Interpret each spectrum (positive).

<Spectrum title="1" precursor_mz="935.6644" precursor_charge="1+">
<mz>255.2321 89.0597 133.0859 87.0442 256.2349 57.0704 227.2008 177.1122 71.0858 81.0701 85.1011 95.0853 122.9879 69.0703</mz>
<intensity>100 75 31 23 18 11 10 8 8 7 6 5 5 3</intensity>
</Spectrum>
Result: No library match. Formula: undetermined. Small ions: 95.0853 C7H11+, 89.0597 C4H9O2+, 87.0442 C4H7O2+, 85.1011 C6H13+, 81.0701 C6H9+, 71.0858 C5H11+, 57.0704 C4H9+. Possible markers: 89.0597 (polyethylene glycol unit). It comes off at 9.4 min.

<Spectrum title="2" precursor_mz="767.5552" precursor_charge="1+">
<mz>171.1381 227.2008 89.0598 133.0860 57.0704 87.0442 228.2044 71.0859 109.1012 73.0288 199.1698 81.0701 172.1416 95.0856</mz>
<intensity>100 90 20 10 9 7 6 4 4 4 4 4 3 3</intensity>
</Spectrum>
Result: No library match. Formula: undetermined. Small ions: 171.1381 C10H19O2+, 89.0598 C4H9O2+, 87.0442 C4H7O2+, 57.0704 C4H9+. Possible markers: 89.0598 (polyethylene glycol unit). It comes off at 8.8 min.

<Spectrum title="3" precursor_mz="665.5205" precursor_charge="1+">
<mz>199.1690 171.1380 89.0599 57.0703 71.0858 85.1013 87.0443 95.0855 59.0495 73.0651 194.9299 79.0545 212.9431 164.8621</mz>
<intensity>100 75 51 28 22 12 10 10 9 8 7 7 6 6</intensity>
<assignment>"C12H23O2+" "C10H19O2+" "" "C4H9+" "C5H11+" "C6H13+" "C4H7O2+" "C7H11+" "C3H7O+" "C4H9O+" "" "C6H7+" "" ""</assignment>
</Spectrum>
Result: Ion formula probably C36H73O10+. A better scan would help confirm this. Confidence 0.68. It comes off at 9.2 min.
Structure candidates for C36H72O10 [M+H]+, most likely first: 10% CCCCCCCCCCCCCCCCCCCC(=O)OCCOCCOCCOCCOCCOCCOCCOCCO (in silico) | 90% not listed

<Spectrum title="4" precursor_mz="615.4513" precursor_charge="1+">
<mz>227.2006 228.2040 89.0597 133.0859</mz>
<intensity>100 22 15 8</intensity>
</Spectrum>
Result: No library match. Candidate ion formulas, none certain: C40H59N2O3+ (score 0.42, explains 76%). Small ions: 89.0597 C4H9O2+. It comes off at 6.7 min.

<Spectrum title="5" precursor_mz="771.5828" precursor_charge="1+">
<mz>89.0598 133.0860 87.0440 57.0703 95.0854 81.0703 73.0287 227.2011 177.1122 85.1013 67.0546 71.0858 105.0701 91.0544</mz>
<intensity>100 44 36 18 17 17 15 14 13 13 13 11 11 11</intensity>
<assignment>"C4H9O2+" "" "C4H7O2+" "C4H9+" "C7H11+" "C6H9+" "C3H5O2+" "C14H27O2+" "" "C6H13+" "C5H7+" "C5H11+" "C8H9+" "C7H7+"</assignment>
</Spectrum>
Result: [M+H]+ of C40H82O13; a weak lead is CCCCCCCCCCCCCCCCOCCOCCOCCOCCOCCOCCOCCOCCOCCOCCOCCOCCO or something close to it. Confidence 0.52. It comes off at 8.5 min.
Structure candidates for C40H82O13 [M+H]+, most likely first: 44% CCCCCCCCCCCCCCCCOCCOCCOCCOCCOCCOCCOCCOCCOCCOCCOCCOCCO | 56% not listed

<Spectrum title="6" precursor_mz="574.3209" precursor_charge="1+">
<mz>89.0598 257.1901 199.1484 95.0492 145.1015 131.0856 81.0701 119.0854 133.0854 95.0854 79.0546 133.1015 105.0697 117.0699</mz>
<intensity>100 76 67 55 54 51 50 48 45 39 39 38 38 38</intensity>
<assignment>"C4H9O2+" "C18H25O+" "C15H19+" "C6H7O+" "C11H13+" "C10H11+" "C6H9+" "C9H11+" "" "C7H11+" "C6H7+" "" "C8H9+" "C9H9+"</assignment>
</Spectrum>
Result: C28H48NO11+; most likely C28H44O11 as [M+NH4]+. No structure assigned. Confidence 0.89. It comes off at 5.8 min.

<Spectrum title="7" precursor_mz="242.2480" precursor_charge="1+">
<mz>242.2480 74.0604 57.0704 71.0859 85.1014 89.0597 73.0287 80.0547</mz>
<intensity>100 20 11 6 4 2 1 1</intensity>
<assignment>"C15H32NO+ (precursor)" "C3H8NO+" "C4H9+" "C5H11+" "C6H13+" "" "" ""</assignment>
</Spectrum>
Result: C15H32NO+; most likely C15H31NO as [M+H]+. No structure assigned. Confidence 0.74. It comes off at 7.5 min.
Structure candidates for C15H31NO [M+H]+, most likely first: 24% N-dodecyl-N-methylacetamide, CCCCCCCCCCCCN(C)C(C)=O | 8% N-tridecylacetamide, CCCCCCCCCCCCCNC(C)=O | 68% not listed

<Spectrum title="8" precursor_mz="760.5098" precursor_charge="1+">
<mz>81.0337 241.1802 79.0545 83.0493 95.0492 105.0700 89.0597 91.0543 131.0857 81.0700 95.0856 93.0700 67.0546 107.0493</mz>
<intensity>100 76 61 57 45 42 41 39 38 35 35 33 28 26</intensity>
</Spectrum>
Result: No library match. Formula: undetermined. Small ions: 131.0857 C10H11+, 107.0493 C7H7O+, 105.0700 C8H9+, 95.0856 C7H11+, 95.0492 C6H7O+, 93.0700 C7H9+, 91.0543 C7H7+, 89.0597 C4H9O2+, 83.0493 C5H7O+, 81.0700 C6H9+, 81.0337 C5H5O+, 79.0545 C6H7+, 67.0546 C5H7+. Possible markers: 91.0543 (benzyl or tropylium), 89.0597 (polyethylene glycol unit). It comes off at 5.1 min.

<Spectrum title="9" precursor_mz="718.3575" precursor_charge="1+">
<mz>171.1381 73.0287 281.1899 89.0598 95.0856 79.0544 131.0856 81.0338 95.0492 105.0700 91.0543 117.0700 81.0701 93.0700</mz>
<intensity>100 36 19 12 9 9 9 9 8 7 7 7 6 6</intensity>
<assignment>"C10H19O2+" "C3H5O2+" "" "" "C7H11+" "C6H7+" "C10H11+" "C5H5O+" "C6H7O+" "C8H9+" "C7H7+" "C9H9+" "C6H9+" "C7H9+"</assignment>
</Spectrum>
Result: Ion formula probably C34H52N7O8S+. The call may need more than this one scan. Confidence 0.68. It comes off at 5.7 min.

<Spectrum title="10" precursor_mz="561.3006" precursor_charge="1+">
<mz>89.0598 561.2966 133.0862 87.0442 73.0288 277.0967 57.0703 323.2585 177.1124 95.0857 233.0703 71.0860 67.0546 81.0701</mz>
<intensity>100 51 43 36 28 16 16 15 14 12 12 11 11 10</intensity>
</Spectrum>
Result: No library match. Candidate ion formulas, none certain: C26H45N2O11+ (score 0.52, explains 90%). Under C26H45N2O11+: peaks explained: 323.2585 C20H35O3+, 277.0967 C17H13N2O2+, 233.0703 C15H9N2O+, 95.0857 C7H11+, 89.0598 C4H9O2+, 87.0442 C4H7O2+, 81.0701 C6H9+, 73.0288 C3H5O2+, 71.0860 C5H11+, 67.0546 C5H7+, 57.0703 C4H9+. It comes off at 6.8 min.

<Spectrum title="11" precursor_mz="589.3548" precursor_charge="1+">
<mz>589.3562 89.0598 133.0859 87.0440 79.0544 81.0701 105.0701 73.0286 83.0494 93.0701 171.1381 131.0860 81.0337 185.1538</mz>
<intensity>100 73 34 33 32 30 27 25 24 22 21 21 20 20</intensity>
<assignment>"C28H54NaO11+ (precursor)" "C4H9O2+" "" "C4H7O2+" "C6H7+" "C6H9+" "C8H9+" "C3H5O2+" "C5H7O+" "C7H9+" "C10H19O2+" "C10H11+" "C5H5O+" "C11H21O2+"</assignment>
</Spectrum>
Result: Ion formula probably C28H54NaO11+. This ion alone may not settle the call. Confidence 0.63. It comes off at 5.7 min.

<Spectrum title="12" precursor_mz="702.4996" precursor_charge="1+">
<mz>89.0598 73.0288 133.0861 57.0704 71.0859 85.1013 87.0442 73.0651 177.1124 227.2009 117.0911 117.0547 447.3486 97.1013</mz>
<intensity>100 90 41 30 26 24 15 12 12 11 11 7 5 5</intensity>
<assignment>"C4H9O2+" "C3H5O2+" "" "C4H9+" "C5H11+" "C6H13+" "C4H7O2+" "C4H9O+" "" "C14H27O2+" "C6H13O2+" "C5H9O3+" "" "C7H13+"</assignment>
</Spectrum>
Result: C34H72NO13+; most likely C34H68O13 as [M+NH4]+. No structure assigned. Confidence 0.78. It comes off at 7.2 min.
Structure candidates for C34H68O13 [M+NH4]+, most likely first: 6% CCCCCCCCCCOCCOCCOCCOCCOCCOCCOCCOCCOCCOCCOCCOC(C)=O | 4% CCCCCCCCCCOCCOCCOCCOCCOCCOCCOCCOCCOCCOCCOCCC(=O)OC | 90% not listed

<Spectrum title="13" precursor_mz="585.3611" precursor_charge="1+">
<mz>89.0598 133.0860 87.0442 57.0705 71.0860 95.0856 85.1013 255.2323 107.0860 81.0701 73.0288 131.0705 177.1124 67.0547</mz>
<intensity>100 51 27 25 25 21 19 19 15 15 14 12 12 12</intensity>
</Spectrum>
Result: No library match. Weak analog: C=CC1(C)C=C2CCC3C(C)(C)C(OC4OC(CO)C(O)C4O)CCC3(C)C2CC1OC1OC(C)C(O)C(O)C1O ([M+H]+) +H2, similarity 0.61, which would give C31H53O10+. Candidate ion formulas, none certain: C31H53O10+ (score 0.30, explains 100%). Small ions: 131.0705 C6H11O3+, 107.0860 C8H11+, 95.0856 C7H11+, 89.0598 C4H9O2+, 87.0442 C4H7O2+, 85.1013 C6H13+, 81.0701 C6H9+, 73.0288 C3H5O2+, 71.0860 C5H11+, 67.0547 C5H7+, 57.0705 C4H9+. Possible markers: 89.0598 (polyethylene glycol unit). It comes off at 7.5 min.

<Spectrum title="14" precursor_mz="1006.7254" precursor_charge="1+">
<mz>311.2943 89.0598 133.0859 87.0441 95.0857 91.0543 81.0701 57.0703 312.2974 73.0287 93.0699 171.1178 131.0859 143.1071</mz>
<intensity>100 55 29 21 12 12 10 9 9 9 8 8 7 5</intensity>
<assignment>"C20H39O2+" "C4H9O2+" "" "C4H7O2+" "C7H11+" "C7H7+" "C6H9+" "C4H9+" "" "C3H5O2+" "C7H9+" "C13H15+" "C10H11+" "C8H15O2+"</assignment>
</Spectrum>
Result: C50H104NO18+; most likely C50H100O18 as [M+NH4]+. No structure assigned. Confidence 0.89. It comes off at 8.6 min.
Structure candidates for C50H100O18 [M+NH4]+, most likely first: 16% CCCCCCCCCCCCCCCCCC(=O)OCCOCCOCCOCCOCCOCCOCCOCCOCCOCCOCCOCCOCCOCCOCCOCCO (in silico) | 84% not listed

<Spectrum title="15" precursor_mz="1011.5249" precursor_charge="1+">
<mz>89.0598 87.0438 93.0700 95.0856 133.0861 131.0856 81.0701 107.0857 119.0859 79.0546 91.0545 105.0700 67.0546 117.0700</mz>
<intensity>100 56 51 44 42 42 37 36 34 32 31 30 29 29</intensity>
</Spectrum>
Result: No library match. Formula: undetermined. Small ions: 131.0856 C10H11+, 119.0859 C9H11+, 117.0700 C9H9+, 107.0857 C8H11+, 105.0700 C8H9+, 95.0856 C7H11+, 93.0700 C7H9+, 91.0545 C7H7+, 89.0598 C4H9O2+, 87.0438 C4H7O2+, 81.0701 C6H9+, 79.0546 C6H7+, 67.0546 C5H7+. Possible markers: 91.0545 (benzyl or tropylium), 89.0598 (polyethylene glycol unit). It comes off at 7.5 min.

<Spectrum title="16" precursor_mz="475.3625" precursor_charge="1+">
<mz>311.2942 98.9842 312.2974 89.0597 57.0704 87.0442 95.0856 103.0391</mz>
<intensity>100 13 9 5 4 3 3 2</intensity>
<assignment>"C20H39O2+" "" "" "" "" "" "" ""</assignment>
</Spectrum>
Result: Likely 2-[2-[2-(2-octadecanoyloxyethoxy)ethoxy]ethoxy]acetic acid, CCCCCCCCCCCCCCCCCC(=O)OCCOCCOCCOCC(=O)O or a close isomer (C26H50O7, [M+H]+). Class: Carboxylic acids and derivatives. Confidence 0.78. It comes off at 8.8 min.
Structure candidates for C26H50O7 [M+H]+, most likely first: 78% 2-[2-[2-(2-octadecanoyloxyethoxy)ethoxy]ethoxy]acetic acid, CCCCCCCCCCCCCCCCCC(=O)OCCOCCOCCOCC(=O)O | 22% not listed

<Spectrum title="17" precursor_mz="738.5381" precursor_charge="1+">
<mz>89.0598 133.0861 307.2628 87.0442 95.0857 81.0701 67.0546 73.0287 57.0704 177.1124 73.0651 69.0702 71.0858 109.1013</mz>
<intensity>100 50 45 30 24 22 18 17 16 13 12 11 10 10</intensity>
<assignment>"C4H9O2+" "" "C20H35O2+" "C4H7O2+" "C7H11+" "C6H9+" "C5H7+" "C3H5O2+" "C4H9+" "" "C4H9O+" "C5H9+" "C5H11+" "C8H13+"</assignment>
</Spectrum>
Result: [M+NH4]+ of C38H72O12; a weak lead is CCCCCC=CCC=CCCCCCCCC(=O)OCCOCCOCCOCCOCCOCCOCCOCCOCCOCCO or something close to it. Confidence 0.65. It comes off at 7.8 min.
Structure candidates for C38H72O12 [M+NH4]+, most likely first: 65% CCCCCC=CCC=CCCCCCCCC(=O)OCCOCCOCCOCCOCCOCCOCCOCCOCCOCCO | 35% not listed

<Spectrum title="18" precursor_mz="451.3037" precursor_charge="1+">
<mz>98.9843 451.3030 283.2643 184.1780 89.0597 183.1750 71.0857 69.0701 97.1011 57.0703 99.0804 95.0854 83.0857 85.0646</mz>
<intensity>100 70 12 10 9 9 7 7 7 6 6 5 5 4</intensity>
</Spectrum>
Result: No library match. Formula: undetermined. Small ions: 99.0804 C6H11O+, 97.1011 C7H13+, 95.0854 C7H11+, 89.0597 C4H9O2+, 83.0857 C6H11+, 71.0857 C5H11+, 69.0701 C5H9+, 57.0703 C4H9+. It comes off at 8.3 min.

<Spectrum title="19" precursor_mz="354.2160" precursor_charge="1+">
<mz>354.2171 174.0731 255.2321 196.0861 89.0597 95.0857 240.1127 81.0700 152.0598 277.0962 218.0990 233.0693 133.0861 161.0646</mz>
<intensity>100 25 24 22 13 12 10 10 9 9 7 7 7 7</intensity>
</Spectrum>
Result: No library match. Formula: undetermined. Small ions: 95.0857 C7H11+, 89.0597 C4H9O2+, 81.0700 C6H9+. Possible markers: 89.0597 (polyethylene glycol unit). It comes off at 7.4 min.

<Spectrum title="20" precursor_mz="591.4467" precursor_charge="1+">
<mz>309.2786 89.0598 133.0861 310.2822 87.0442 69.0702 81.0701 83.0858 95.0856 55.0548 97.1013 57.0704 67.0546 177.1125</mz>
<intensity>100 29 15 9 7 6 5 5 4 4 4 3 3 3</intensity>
<assignment>"C20H37O2+" "" "" "" "C4H7O2+" "C5H9+" "C6H9+" "C6H11+" "C7H11+" "C4H7+" "C7H13+" "" "" ""</assignment>
</Spectrum>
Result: Ion formula probably C32H63O9+. Confidence 0.75. It comes off at 7.0 min.

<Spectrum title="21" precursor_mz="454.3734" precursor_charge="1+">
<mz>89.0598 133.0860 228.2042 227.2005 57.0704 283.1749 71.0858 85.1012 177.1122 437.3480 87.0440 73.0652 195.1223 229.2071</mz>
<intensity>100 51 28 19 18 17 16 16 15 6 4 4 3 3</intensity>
<assignment>"C4H9O2+" "" "" "C14H27O2+" "C4H9+" "C12H27O7+" "C5H11+" "C6H13+" "" "C23H49O7+ (NH3 lost)" "C4H7O2+" "" "" ""</assignment>
</Spectrum>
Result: [M+NH4]+ of C23H48O7; a weak lead is CCCCCCCCCCCOCCOCCOCCOCCOCCOCCO or something close to it. Class: Organooxygen compounds. Confidence 0.66. It comes off at 6.8 min.
Structure candidates for C23H48O7 [M+NH4]+, most likely first: 66% CCCCCCCCCCCOCCOCCOCCOCCOCCOCCO | 34% not listed

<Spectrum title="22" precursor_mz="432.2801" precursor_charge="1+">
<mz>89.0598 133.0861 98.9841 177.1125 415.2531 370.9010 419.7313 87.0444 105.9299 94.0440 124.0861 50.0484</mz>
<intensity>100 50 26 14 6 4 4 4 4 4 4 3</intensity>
<assignment>"C4H9O2+ from *CCOCCO" "" "" "" "C18H39O10+ (NH3 lost)" "" "" "C4H7O2+" "" "" "" ""</assignment>
</Spectrum>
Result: [M+NH4]+ of C18H38O10, probably Nonaethylene glycol, OCCOCCOCCOCCOCCOCCOCCOCCOCCO. Confidence 0.85. It comes off at 9.4 min.
Structure candidates for C18H38O10 [M+NH4]+, most likely first: 85% Nonaethylene glycol, OCCOCCOCCOCCOCCOCCOCCOCCOCCO | 15% not listed

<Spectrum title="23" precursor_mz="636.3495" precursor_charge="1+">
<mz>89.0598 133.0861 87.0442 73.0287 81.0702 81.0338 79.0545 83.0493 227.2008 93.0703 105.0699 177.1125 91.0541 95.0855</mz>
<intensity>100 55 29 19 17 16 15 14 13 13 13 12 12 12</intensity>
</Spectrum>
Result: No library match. Candidate ion formulas, none certain: C30H55NO11P+ (score 0.34, explains 100%). Small ions: 105.0699 C8H9+, 95.0855 C7H11+, 93.0703 C7H9+, 91.0541 C7H7+, 89.0598 C4H9O2+, 87.0442 C4H7O2+, 83.0493 C5H7O+, 81.0702 C6H9+, 81.0338 C5H5O+, 79.0545 C6H7+, 73.0287 C3H5O2+. Possible markers: 89.0598 (polyethylene glycol unit). It comes off at 6.2 min.

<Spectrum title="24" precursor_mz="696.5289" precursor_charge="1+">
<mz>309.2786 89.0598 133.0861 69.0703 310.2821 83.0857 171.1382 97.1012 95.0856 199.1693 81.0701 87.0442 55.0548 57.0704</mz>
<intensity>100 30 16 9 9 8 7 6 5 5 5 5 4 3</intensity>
<assignment>"C20H37O2+" "C4H9O2+" "" "C5H9+" "" "C6H11+" "C10H19O2+" "C7H13+" "C7H11+" "C12H23O2+" "C6H9+" "C4H7O2+" "" ""</assignment>
</Spectrum>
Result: [M+NH4]+ of C36H70O11; a weak lead is CCCCCCCCC=CCCCCCCCC(=O)OCCOCCOCCOCCOCCOCCOCCOCCOCCO or something close to it. Class: Fatty Acyls. Confidence 0.64. It comes off at 8.3 min.
Structure candidates for C36H70O11 [M+NH4]+, most likely first: 64% CCCCCCCCC=CCCCCCCCC(=O)OCCOCCOCCOCCOCCOCCOCCOCCOCCO | 36% not listed

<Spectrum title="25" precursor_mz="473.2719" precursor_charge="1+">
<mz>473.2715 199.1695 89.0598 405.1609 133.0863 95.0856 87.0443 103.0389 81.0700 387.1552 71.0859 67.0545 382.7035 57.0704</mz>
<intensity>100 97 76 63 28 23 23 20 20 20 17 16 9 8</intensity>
<assignment>"C22H42NaO9+ (precursor)" "C12H23O2+" "C4H9O2+" "" "" "C7H11+" "C4H7O2+" "C4H7O3+" "C6H9+" "" "C5H11+" "C5H7+" "" "C4H9+"</assignment>
</Spectrum>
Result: [M+Na]+ of C22H42O9; best candidate, uncertain: CCCCCCCCCC(=O)OCCOCCOCCOCCOCCOCC(=O)O. A better scan would help confirm this. Confidence 0.51. It comes off at 5.9 min.
Structure candidates for C22H42O9 [M+Na]+, most likely first: 51% CCCCCCCCCC(=O)OCCOCCOCCOCCOCCOCC(=O)O | 49% not listed

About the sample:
Sample origin: Homo sapiens
Instrument: Q Exactive
Study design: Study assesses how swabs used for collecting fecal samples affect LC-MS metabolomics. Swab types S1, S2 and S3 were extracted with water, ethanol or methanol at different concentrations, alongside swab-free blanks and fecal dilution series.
Sample metadata: method: C18 RP-UHPLC Q Exactive positive; swab type: S1; extract: 50% ethanol; material: feces
Title: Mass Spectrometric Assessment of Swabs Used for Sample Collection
